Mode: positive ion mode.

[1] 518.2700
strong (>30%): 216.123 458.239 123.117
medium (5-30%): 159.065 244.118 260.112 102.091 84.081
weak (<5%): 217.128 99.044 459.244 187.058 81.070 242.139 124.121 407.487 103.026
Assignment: Formula candidates: C23H40N3O10+ (score 0.20, explains 81%). By mass alone: 159.065 C7H11O4+, 123.117 C9H15+, 102.091 C5H12NO+, 84.081 C5H10N+. RT = 152 s

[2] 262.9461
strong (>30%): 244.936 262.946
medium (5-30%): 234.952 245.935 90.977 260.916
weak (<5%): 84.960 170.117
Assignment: Likely inorganic or metal-containing ion. Estimated probability 0.80. RT = 153 s

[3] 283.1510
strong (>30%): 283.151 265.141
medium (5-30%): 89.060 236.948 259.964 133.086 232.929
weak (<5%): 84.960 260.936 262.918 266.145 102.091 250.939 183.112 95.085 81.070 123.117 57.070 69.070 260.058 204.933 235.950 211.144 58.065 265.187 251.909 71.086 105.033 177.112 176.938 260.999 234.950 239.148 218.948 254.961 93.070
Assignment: Mass differences fit H2O to 265.141. By mass alone: 133.086 C6H13O3+, 123.117 C9H15+, 102.091 C5H12NO+, 95.085 C7H11+, 89.060 C4H9O2+, 81.070 C6H9+, 57.070 C4H9+. RT = 154 s

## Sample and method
Instrument: Q Exactive
Study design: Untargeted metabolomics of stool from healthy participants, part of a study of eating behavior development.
Method: C18 RP-UHPLC, Q Exactive, positive mode
Run type: blank
Study: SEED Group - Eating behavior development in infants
